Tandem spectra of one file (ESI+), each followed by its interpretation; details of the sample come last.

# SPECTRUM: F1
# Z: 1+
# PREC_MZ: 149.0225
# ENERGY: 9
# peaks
149.0222, 9999 [precursor]
132.0853, 75
121.1027, 138
121.0282, 1610 [C7H5O2+ (loss of CO)]
120.9361, 97
114.0925, 208
107.0833, 117
105.0700, 127
101.0170, 126
ID: Composition C8H5O3+; not identified further. This scan alone may not settle the call. RT = 406 s

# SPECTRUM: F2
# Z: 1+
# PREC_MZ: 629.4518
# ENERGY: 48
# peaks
316.2328, 420
315.2291, 4387 [C21H31O2+]
297.2191, 1601 [C21H29O+]
279.2081, 659 [C21H27+]
273.2164, 619
255.2072, 1019
239.1759, 532
219.1711, 404
215.1758, 892
203.1730, 505
189.1230, 509
185.1330, 607
173.1302, 622
161.0941, 443 [C11H13O+]
159.1147, 1039
149.1289, 525
123.0784, 778
117.0692, 450 [C9H9+]
109.0636, 9999 [C7H9O+]
107.0842, 644 [C8H11+]
ID: [2M+H]+ of C21H30O2; best candidate, uncertain: progesterone, CC(=O)C1CCC2C3CCC4=CC(=O)CCC4(C)C3CCC12C. Class: Steroids and steroid derivatives. Another ion of the same compound would help confirm this. RT = 406 s

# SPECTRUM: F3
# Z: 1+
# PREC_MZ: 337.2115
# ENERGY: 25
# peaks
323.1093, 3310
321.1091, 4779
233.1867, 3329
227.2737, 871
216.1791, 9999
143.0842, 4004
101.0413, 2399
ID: Composition C21H30NaO2+; not identified further. Another ion of the same compound would help confirm this. RT = 408 s

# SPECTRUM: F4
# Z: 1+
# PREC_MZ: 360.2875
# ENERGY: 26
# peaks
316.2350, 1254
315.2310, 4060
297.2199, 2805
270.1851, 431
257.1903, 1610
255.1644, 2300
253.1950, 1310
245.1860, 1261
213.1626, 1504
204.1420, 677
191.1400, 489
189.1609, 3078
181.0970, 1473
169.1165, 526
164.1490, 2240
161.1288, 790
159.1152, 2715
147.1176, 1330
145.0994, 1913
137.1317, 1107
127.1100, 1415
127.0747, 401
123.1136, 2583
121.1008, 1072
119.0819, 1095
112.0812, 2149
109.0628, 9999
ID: Best ion formula, uncertain: C23H38NO2+. This scan alone may not settle the call. Some main peaks are unassigned, so the spectrum may be mixed. RT = 408 s

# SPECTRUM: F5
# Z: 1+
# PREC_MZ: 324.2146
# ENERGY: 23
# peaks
308.1135, 550
291.1151, 573
253.1791, 406 [C15H25O3+ (loss of C3H5NO)]
251.1004, 464
245.0431, 515
234.0562, 432
223.0754, 1007
195.0789, 1286
193.1243, 464
179.1062, 515 [C11H15O2+ (loss of C7H15NO2)]
179.0836, 675
167.0800, 519
150.0276, 571
149.0231, 9999 [C8H5O3+ (loss of C10H25NO)]
137.0958, 624 [C9H13O+ (loss of C9H17NO3)]
132.0895, 445
130.0723, 514
ID: Best ion formula, uncertain: C18H30NO4+. Class: Benzene and substituted derivatives. RT = 409 s

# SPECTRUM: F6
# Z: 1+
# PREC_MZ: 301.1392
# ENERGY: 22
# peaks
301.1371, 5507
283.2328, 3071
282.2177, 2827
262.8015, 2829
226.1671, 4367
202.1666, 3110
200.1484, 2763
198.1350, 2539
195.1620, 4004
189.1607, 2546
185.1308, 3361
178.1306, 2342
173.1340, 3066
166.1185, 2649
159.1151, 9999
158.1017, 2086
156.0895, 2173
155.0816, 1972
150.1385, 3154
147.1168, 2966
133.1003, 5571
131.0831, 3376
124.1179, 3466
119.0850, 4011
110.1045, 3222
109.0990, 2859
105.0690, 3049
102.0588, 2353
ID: Composition C16H22NaO4+; not identified further. RT = 409 s

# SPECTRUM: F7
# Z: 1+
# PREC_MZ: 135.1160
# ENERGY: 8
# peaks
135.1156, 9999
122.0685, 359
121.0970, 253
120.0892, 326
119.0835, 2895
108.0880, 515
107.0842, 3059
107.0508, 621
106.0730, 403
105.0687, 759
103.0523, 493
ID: Composition C10H15+; not identified further. This scan alone may not settle the call. RT = 409 s

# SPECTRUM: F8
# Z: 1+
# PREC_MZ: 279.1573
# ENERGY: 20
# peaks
149.0225, 9999 [C8H5O3+ (loss of C8H18O)]
ID: [M+H]+ of C16H22O4; a weak lead is Dibutyl phthalate, CCCCOC(=O)c1ccccc1C(=O)OCCCC or something close to it. Class: Benzene and substituted derivatives. RT = 411 s.
Candidates for C16H22O4 [M+H]+, with the chance of each: Dibutyl phthalate, CCCCOC(=O)c1ccccc1C(=O)OCCCC 52% | Diisobutyl phthalate, CC(C)COC(=O)c1ccccc1C(=O)OCC(C)C 15% | MEHP, CCCCC(CC)COC(=O)c1ccccc1C(=O)O 3% | not listed 30%

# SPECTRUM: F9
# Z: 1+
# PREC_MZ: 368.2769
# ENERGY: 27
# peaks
368.2737, 3625 [precursor]
327.1728, 1413
277.1914, 1570
261.0232, 1554
251.1096, 1062
243.0747, 2198
210.1966, 1361
208.1744, 1064
193.0901, 1883
189.1613, 3833
185.1305, 2452 [C14H17+ (loss of C7H21NO4)]
175.1453, 2096
163.1445, 1468
151.1102, 972 [C10H15O+]
147.1153, 1759 [C11H15+]
144.1023, 2157
133.0991, 1239
129.0773, 1938
125.0921, 1922
123.1169, 1940 [C9H15+]
123.0787, 1800 [C8H11O+]
121.0994, 4401 [C9H13+]
119.0857, 1297 [C9H11+]
109.1034, 1634
109.0640, 9999 [C7H9O+]
107.0842, 3562 [C8H11+]
106.0700, 2707
105.0642, 2440
ID: Composition C21H38NO4+; not identified further. This scan alone may not settle the call. RT = 412 s

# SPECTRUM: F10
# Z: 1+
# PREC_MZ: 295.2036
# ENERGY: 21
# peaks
295.2041, 7172 [precursor]
279.2078, 5087
253.1930, 3220 [C19H25+ (loss of C2H2O)]
239.1782, 6157 [C18H23+ (loss of C3H4O)]
223.1460, 3786 [C17H19+ (loss of C4H8O)]
209.1297, 3584
197.1298, 5781
195.1140, 2988
185.1301, 4043
184.1135, 3403
183.1142, 6147
173.1320, 4863 [C13H17+ (loss of C8H10O)]
171.1156, 7109 [C13H15+ (loss of C8H12O)]
170.0946, 6650
169.0985, 2715
159.1157, 9999 [C12H15+ (loss of C9H12O)]
157.0995, 6533 [C12H13+ (loss of C9H14O)]
147.1157, 4807 [C11H15+ (loss of C10H12O)]
145.1001, 4062 [C11H13+ (loss of C10H14O)]
133.1000, 4265 [C10H13+ (loss of C11H14O)]
133.0616, 3718
131.0840, 4873 [C10H11+ (loss of C11H16O)]
123.0808, 3093
121.1011, 3398 [C9H13+ (loss of C12H14O)]
119.0843, 5297 [C9H11+ (loss of C12H16O)]
109.1016, 3752
107.0840, 4062 [C8H11+ (loss of C13H16O)]
105.0692, 4702 [C8H9+ (loss of C13H18O)]
ID: Best ion formula, uncertain: C21H27O+. RT = 415 s

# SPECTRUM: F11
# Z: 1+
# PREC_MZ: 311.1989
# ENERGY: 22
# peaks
311.1973, 9999 [precursor]
295.2013, 6064
269.1893, 2398 [C19H25O+ (loss of C2H2O)]
267.1720, 5395 [C19H23O+ (loss of C2H4O)]
253.1900, 3130
253.1566, 4890 [C18H21O+ (loss of C3H6O)]
252.1484, 2204 [C18H20O+•]
213.1250, 2279 [C15H17O+ (loss of C6H10O)]
211.1457, 3562 [C16H19+ (loss of C5H8O2)]
209.1283, 2885
209.1151, 4013
199.1466, 3447 [C15H19+ (loss of C6H8O2)]
195.1134, 2428
183.1145, 2524
173.0933, 2171
171.1156, 3747 [C13H15+ (loss of C8H12O2)]
159.1151, 4638 [C12H15+ (loss of C9H12O2)]
157.0972, 2095
155.0831, 2408
155.0680, 2265
149.0222, 6254
145.0992, 5205 [C11H13+ (loss of C10H14O2)]
143.0841, 4733 [C11H11+ (loss of C10H16O2)]
123.0795, 4233 [C8H11O+ (loss of C13H16O)]
121.0648, 2461 [C8H9O+ (loss of C13H18O)]
109.1017, 2411
109.0635, 7734 [C7H9O+]
107.0856, 3379 [C8H11+]
ID: Best ion formula, uncertain: C21H27O2+. RT = 416 s

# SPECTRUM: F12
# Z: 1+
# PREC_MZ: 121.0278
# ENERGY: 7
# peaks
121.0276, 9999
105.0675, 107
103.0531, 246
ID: Composition C7H5O2+; not identified further. May be an in-source fragment. RT = 416 s

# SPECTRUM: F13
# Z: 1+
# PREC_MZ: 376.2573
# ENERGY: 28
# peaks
376.2569, 9999 [precursor]
303.1850, 1038
302.1840, 4934 [C17H24N3O2+ (loss of C4H10O)]
294.1903, 329
293.1837, 2123 [C16H25N2O3+ (loss of C5H9N)]
292.1978, 4362
276.1783, 240
275.1735, 3464 [C16H23N2O2+ (loss of C5H11NO)]
219.1126, 299
218.1272, 1016 [C12H16N3O+ (loss of C9H18O2)]
210.1286, 396
209.1261, 2932 [C11H17N2O2+ (loss of C10H17NO)]
191.1780, 219 [C14H23+ (loss of C7H11N3O3)]
191.1125, 201
153.1252, 586
151.0954, 250
149.1295, 881
135.1161, 1847 [C10H15+]
126.0522, 303
125.0968, 637
125.0687, 250
123.1172, 634
122.1068, 245
121.1013, 496 [C9H13+]
119.0820, 352
109.1001, 904 [C8H13+]
109.0636, 1400 [C7H9O+]
107.0847, 2322 [C8H11+]
ID: Ion C21H34N3O3+, likely [M+H]+ of C21H33N3O3; structure open. Class: Benzene and substituted derivatives. RT = 418 s.
Candidates for C21H33N3O3 [M+H]+, with the chance of each: CC(C)(C)C(=O)Nc1cc(NC(=O)C(C)(C)C)cc(NC(=O)C(C)(C)C)c1 61% | not listed 39%

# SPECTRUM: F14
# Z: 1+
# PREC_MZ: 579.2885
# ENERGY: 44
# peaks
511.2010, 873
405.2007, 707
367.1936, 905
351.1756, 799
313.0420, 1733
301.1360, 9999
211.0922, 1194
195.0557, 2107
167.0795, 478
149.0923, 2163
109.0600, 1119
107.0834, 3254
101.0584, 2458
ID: Best ion formula, uncertain: C32H44NaO8+. This scan alone may not settle the call. Some main peaks are unassigned, so the spectrum may be mixed. RT = 424 s

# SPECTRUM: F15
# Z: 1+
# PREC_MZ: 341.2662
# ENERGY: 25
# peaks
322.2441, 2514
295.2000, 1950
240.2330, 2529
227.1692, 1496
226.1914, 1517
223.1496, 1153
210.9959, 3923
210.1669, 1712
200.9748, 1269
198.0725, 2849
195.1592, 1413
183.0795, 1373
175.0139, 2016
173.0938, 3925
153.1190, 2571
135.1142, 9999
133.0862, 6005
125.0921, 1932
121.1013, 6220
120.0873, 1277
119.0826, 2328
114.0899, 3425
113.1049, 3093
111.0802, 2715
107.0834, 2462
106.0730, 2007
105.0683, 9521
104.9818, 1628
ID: Best ion formula, uncertain: C20H37O4+. Some main peaks are unassigned, so the spectrum may be mixed. RT = 424 s

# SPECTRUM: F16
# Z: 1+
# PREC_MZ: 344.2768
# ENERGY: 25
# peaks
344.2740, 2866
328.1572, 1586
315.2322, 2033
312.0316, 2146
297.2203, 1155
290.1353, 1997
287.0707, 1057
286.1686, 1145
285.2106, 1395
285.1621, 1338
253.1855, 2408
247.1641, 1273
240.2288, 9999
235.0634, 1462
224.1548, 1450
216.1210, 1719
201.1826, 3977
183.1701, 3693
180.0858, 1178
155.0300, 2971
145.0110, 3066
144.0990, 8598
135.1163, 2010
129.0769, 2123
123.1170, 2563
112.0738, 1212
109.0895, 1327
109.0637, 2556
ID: Best ion formula, uncertain: C19H38NO4+. Some main peaks are unassigned, so the spectrum may be mixed. RT = 425 s

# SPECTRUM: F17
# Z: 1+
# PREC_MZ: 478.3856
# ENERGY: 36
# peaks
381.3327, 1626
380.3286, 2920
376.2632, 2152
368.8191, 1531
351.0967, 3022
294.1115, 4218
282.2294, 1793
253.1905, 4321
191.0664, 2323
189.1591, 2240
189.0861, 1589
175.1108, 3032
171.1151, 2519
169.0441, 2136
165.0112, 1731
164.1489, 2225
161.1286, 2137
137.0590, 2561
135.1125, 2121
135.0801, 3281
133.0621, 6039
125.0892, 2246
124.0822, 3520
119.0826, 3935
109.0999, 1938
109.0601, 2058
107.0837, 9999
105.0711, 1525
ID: Best ion formula, uncertain: C29H52NO4+. Some main peaks are unassigned, so the spectrum may be mixed. RT = 425 s

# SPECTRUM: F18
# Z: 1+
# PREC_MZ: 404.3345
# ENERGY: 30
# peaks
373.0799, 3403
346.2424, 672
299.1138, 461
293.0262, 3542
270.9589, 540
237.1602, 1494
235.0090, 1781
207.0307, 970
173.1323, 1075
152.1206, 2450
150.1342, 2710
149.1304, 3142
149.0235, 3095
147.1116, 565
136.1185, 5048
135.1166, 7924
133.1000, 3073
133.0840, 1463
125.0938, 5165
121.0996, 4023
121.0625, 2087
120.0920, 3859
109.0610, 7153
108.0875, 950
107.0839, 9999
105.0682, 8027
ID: Best ion formula, uncertain: C22H46NO5+. RT = 428 s

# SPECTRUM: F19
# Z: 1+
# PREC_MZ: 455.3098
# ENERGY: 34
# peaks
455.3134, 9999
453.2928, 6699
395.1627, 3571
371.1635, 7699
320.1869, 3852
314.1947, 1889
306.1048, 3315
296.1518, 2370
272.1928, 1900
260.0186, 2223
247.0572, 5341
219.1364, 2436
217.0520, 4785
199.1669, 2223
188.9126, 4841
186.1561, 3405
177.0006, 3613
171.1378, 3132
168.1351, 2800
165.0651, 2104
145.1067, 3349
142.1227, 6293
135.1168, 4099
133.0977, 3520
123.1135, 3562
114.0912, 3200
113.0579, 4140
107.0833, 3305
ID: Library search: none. No confident formula. By mass alone: 145.1067 C5H13N4O+, 135.1168 C10H15+, 114.0912 C6H12NO+. RT = 430 s

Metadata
Organism or sample type: Homo sapiens
Acquired on: Agilent 6550 QTOF
Material: follicular fluid
Method: RPLC positive mode
Sample: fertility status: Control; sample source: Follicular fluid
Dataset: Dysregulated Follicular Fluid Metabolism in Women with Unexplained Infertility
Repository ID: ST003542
